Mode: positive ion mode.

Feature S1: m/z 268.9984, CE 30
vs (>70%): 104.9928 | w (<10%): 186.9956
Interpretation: Likely salt cluster ion: C6H9O6Na4+. This scan alone may not settle the call. Confidence 0.95. Observed at 1295 s.

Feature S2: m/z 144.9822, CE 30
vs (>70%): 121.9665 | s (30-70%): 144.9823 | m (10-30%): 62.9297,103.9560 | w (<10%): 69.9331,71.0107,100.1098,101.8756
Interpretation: Likely inorganic or metal-containing ion. Confidence 0.80. Observed at 1295 s.

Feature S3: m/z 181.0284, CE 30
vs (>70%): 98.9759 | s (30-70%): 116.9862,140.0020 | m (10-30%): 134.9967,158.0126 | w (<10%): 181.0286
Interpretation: Likely calcium adduct ion: CaC6H9N2O2+. Confidence 0.89. Observed at 1295 s.

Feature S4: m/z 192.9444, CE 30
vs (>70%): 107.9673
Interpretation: Likely inorganic or metal-containing ion. Confidence 0.65. Observed at 1295 s.

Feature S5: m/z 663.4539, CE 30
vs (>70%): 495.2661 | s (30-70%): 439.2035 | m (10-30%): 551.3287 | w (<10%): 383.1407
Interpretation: Likely Tris(2,4-di-tert-butylphenyl)phosphate, CC(C)(C)c1ccc(OP(=O)(Oc2ccc(C(C)(C)C)cc2C(C)(C)C)Oc2ccc(C(C)(C)C)cc2C(C)(C)C)c(C(C)(C)C)c1 or a close isomer (C42H63O4P, [M+H]+). Confidence 0.83. Observed at 1295 s.
Structure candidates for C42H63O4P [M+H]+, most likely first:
  0.43 Tris(2,4-di-tert-butylphenyl)phosphate, CC(C)(C)c1ccc(OP(=O)(Oc2ccc(C(C)(C)C)cc2C(C)(C)C)Oc2ccc(C(C)(C)C)cc2C(C)(C)C)c(C(C)(C)C)c1
  0.03 tris(3,5-ditert-butylphenyl) phosphate, CC(C)(C)c1cc(OP(=O)(Oc2cc(C(C)(C)C)cc(C(C)(C)C)c2)Oc2cc(C(C)(C)C)cc(C(C)(C)C)c2)cc(C(C)(C)C)c1
  0.54 other
Annotated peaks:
  m/z 551.3287 C34H48O4P+ loss of C8H16
  m/z 495.2661 C30H40O4P+ loss of C12H24
  m/z 439.2035 C26H32O4P+
  m/z 383.1407 C22H24O4P+

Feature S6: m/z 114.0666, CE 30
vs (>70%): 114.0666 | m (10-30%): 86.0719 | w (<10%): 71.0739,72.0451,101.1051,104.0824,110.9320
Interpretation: Tentatively Creatinine, CN1CC(=O)NC1=N or a related isomer (C4H7N3O, [M+H]+). Confidence 0.52. Observed at 1296 s.
Structure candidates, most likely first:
  0.37 Creatinine, CN1CC(=O)NC1=N as [M+H]+
  0.07 Creatine, CN(CC(=O)O)C(=N)N as [M+H-H2O]+
  0.56 other
Annotated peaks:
  m/z 114.0666 C4H8N3O+ precursor
  m/z 86.0719 C3H8N3+ loss of CO
  m/z 72.0451 C3H6NO+ loss of CH2N2

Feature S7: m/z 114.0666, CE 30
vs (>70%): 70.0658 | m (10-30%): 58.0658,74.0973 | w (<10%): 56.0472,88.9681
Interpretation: Best ion formula, uncertain: C4H8N3O+. Observed at 1296 s.

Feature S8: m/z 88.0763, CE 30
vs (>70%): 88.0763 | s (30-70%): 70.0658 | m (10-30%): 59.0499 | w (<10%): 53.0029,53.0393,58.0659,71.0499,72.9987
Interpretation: Ion C4H10NO+, likely [M+H]+ of C4H9NO; structure open. Confidence 0.87. Observed at 1297 s.
Structure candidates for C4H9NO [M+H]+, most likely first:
  0.12 3-aminobut-3-en-2-ol, C=C(N)C(C)O
  0.04 1-aminobut-3-en-1-ol, C=CCC(N)O
  0.04 2-methylazetidin-2-ol, CC1(O)CCN1
  0.80 other
Annotated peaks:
  m/z 88.0763 C4H10NO+ precursor
  m/z 71.0499 C4H7O+ loss of NH3
  m/z 70.0658 C4H8N+ loss of H2O
  m/z 59.0499 C3H7O+ loss of CH3N
  m/z 58.0659 C3H8N+ loss of CH2O
  m/z 53.0393 C4H5+ loss of H2O + NH3

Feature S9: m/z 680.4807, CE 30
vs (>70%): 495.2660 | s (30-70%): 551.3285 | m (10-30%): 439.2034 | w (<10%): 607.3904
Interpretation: Tentatively Tris(2,4-di-tert-butylphenyl)phosphate, CC(C)(C)c1ccc(OP(=O)(Oc2ccc(C(C)(C)C)cc2C(C)(C)C)Oc2ccc(C(C)(C)C)cc2C(C)(C)C)c(C(C)(C)C)c1 or a related isomer (C42H63O4P, [M+NH4]+). Confidence 0.60. Observed at 1297 s.
Structure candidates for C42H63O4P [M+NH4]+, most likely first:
  0.30 Tris(2,4-di-tert-butylphenyl)phosphate, CC(C)(C)c1ccc(OP(=O)(Oc2ccc(C(C)(C)C)cc2C(C)(C)C)Oc2ccc(C(C)(C)C)cc2C(C)(C)C)c(C(C)(C)C)c1
  0.03 tris(3,5-ditert-butylphenyl) phosphate, CC(C)(C)c1cc(OP(=O)(Oc2cc(C(C)(C)C)cc(C(C)(C)C)c2)Oc2cc(C(C)(C)C)cc(C(C)(C)C)c2)cc(C(C)(C)C)c1
  0.67 other
Annotated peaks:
  m/z 551.3285 C34H48O4P+ loss of C8H19N
  m/z 495.2660 C30H40O4P+ loss of C12H27N
  m/z 439.2034 C26H32O4P+

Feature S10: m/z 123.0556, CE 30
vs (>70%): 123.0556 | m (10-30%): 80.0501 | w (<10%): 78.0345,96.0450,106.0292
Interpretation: Tentatively Nicotinamide, NC(=O)c1cccnc1 (C6H6N2O, [M+H]+). Confidence 0.65. Observed at 1298 s.
Structure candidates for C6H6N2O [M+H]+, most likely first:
  0.65 Nicotinamide, NC(=O)c1cccnc1
  0.35 other
Annotated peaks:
  m/z 123.0556 C6H7N2O+ precursor
  m/z 106.0292 C6H4NO+ loss of NH3
  m/z 96.0450 C5H6NO+ loss of HCN
  m/z 80.0501 C5H6N+ loss of HNCO
  m/z 78.0345 C5H4N+ loss of CH3NO

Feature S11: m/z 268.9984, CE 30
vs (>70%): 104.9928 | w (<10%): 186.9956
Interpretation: Likely salt cluster ion: C6H9O6Na4+. Confidence 0.97. Observed at 1298 s.

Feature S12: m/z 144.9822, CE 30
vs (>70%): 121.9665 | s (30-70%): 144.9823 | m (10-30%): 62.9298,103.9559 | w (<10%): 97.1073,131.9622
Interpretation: Likely inorganic or metal-containing ion. Confidence 0.80. Observed at 1298 s.

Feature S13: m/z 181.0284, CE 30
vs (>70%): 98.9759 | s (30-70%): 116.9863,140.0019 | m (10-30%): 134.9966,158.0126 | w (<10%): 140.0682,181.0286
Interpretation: Likely calcium adduct ion: CaC6H9N2O2+. Confidence 0.89. Observed at 1299 s.

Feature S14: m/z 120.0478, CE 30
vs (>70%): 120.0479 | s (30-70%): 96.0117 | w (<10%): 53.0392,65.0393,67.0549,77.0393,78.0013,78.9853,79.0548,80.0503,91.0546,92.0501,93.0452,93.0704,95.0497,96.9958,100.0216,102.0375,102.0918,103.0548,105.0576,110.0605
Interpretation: No formula scored well. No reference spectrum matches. The spectrum may be mixed. Observed at 1299 s.

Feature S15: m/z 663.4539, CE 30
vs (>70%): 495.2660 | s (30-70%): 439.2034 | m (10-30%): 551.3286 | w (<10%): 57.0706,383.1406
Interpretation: Likely Tris(2,4-di-tert-butylphenyl)phosphate, CC(C)(C)c1ccc(OP(=O)(Oc2ccc(C(C)(C)C)cc2C(C)(C)C)Oc2ccc(C(C)(C)C)cc2C(C)(C)C)c(C(C)(C)C)c1 or a close isomer (C42H63O4P, [M+H]+). Class: Organic phosphoric acids and derivatives. Confidence 0.83. Observed at 1299 s.
Structure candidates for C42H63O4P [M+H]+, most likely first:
  0.43 Tris(2,4-di-tert-butylphenyl)phosphate, CC(C)(C)c1ccc(OP(=O)(Oc2ccc(C(C)(C)C)cc2C(C)(C)C)Oc2ccc(C(C)(C)C)cc2C(C)(C)C)c(C(C)(C)C)c1
  0.03 tris(3,5-ditert-butylphenyl) phosphate, CC(C)(C)c1cc(OP(=O)(Oc2cc(C(C)(C)C)cc(C(C)(C)C)c2)Oc2cc(C(C)(C)C)cc(C(C)(C)C)c2)cc(C(C)(C)C)c1
  0.54 other
Annotated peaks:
  m/z 551.3286 C34H48O4P+ loss of C8H16
  m/z 495.2660 C30H40O4P+ loss of C12H24
  m/z 439.2034 C26H32O4P+
  m/z 383.1406 C22H24O4P+

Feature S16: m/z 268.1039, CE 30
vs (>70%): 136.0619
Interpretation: Ion C10H14N5O4+, likely [M+H]+ of C10H13N5O4; structure open. Confidence 0.72. Observed at 1299 s.
Structure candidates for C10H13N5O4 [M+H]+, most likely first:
  0.27 Adenosine, Nc1ncnc2c1ncn2C1OC(CO)C(O)C1O
  0.06 2-(hydroxymethyl)-5-(2-imino-1H-purin-9-yl)oxolane-3,4-diol, N=c1nc2c(c[nH]1)ncn2C1OC(CO)C(O)C1O
  0.04 2-(6-aminopurin-9-yl)oxane-3,4,5-triol, Nc1ncnc2c1ncn2C1OCC(O)C(O)C1O
  0.63 other
Annotated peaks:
  m/z 136.0619 C5H6N5+ loss of C5H8O4

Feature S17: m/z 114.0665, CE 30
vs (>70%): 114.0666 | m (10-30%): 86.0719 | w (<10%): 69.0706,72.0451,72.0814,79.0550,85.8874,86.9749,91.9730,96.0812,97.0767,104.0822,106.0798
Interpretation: Tentatively Creatinine, CN1CC(=O)NC1=N or a related isomer (C4H7N3O, [M+H]+). Confidence 0.54. Observed at 1300 s.
Structure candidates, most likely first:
  0.38 Creatinine, CN1CC(=O)NC1=N as [M+H]+
  0.07 Creatine, CN(CC(=O)O)C(=N)N as [M+H-H2O]+
  0.55 other
Annotated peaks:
  m/z 114.0666 C4H8N3O+ precursor
  m/z 86.0719 C3H8N3+ loss of CO
  m/z 72.0451 C3H6NO+ loss of CH2N2

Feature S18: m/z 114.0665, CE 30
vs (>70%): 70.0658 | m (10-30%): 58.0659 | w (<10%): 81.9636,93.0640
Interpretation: Best ion formula, uncertain: C4H8N3O+. Observed at 1300 s.

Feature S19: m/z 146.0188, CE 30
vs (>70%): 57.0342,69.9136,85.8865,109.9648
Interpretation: Likely inorganic or metal-containing ion. Confidence 0.65. Observed at 1301 s.

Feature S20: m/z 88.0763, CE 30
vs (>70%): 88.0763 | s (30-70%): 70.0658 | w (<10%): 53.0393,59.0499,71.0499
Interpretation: Ion C4H10NO+, likely [M+H]+ of C4H9NO; structure open. Confidence 0.87. Observed at 1301 s.
Structure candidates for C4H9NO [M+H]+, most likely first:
  0.12 3-aminobut-3-en-2-ol, C=C(N)C(C)O
  0.04 1-aminobut-3-en-1-ol, C=CCC(N)O
  0.04 2-methylazetidin-2-ol, CC1(O)CCN1
  0.80 other
Annotated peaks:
  m/z 88.0763 C4H10NO+ precursor
  m/z 71.0499 C4H7O+ loss of NH3
  m/z 70.0658 C4H8N+ loss of H2O
  m/z 59.0499 C3H7O+ loss of CH3N
  m/z 53.0393 C4H5+ loss of H2O + NH3

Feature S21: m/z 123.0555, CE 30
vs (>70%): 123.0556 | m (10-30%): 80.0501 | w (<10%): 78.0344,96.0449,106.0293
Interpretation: Tentatively Nicotinamide, NC(=O)c1cccnc1 (C6H6N2O, [M+H]+). Confidence 0.65. Observed at 1301 s.
Structure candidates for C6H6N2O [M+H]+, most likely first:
  0.65 Nicotinamide, NC(=O)c1cccnc1
  0.35 other
Annotated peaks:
  m/z 123.0556 C6H7N2O+ precursor
  m/z 106.0293 C6H4NO+ loss of NH3
  m/z 96.0449 C5H6NO+ loss of HCN
  m/z 80.0501 C5H6N+ loss of HNCO
  m/z 78.0344 C5H4N+ loss of CH3NO

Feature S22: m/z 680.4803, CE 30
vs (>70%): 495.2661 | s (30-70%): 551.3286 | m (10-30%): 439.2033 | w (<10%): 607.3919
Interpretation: Tentatively Tris(2,4-di-tert-butylphenyl)phosphate, CC(C)(C)c1ccc(OP(=O)(Oc2ccc(C(C)(C)C)cc2C(C)(C)C)Oc2ccc(C(C)(C)C)cc2C(C)(C)C)c(C(C)(C)C)c1 or a related isomer (C42H63O4P, [M+NH4]+). Confidence 0.62. Observed at 1301 s.
Structure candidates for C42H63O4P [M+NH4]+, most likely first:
  0.31 Tris(2,4-di-tert-butylphenyl)phosphate, CC(C)(C)c1ccc(OP(=O)(Oc2ccc(C(C)(C)C)cc2C(C)(C)C)Oc2ccc(C(C)(C)C)cc2C(C)(C)C)c(C(C)(C)C)c1
  0.69 other
Annotated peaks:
  m/z 607.3919 C38H56O4P+ loss of C4H11N
  m/z 551.3286 C34H48O4P+ loss of C8H19N
  m/z 495.2661 C30H40O4P+ loss of C12H27N
  m/z 439.2033 C26H32O4P+

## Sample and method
Sample origin: Mus musculus
Mass spectrometer: Thermo Q Exactive HF-X Orbitrap
Study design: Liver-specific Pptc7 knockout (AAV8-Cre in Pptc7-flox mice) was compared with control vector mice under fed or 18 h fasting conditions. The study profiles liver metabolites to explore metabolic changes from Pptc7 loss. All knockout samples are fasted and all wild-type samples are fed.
Extract: acetonitrile/methanol/water 4/4/2
Method: HILIC positive mode
Material: Liver
Treatment: fed (control)
Genotype: wild type
Dataset: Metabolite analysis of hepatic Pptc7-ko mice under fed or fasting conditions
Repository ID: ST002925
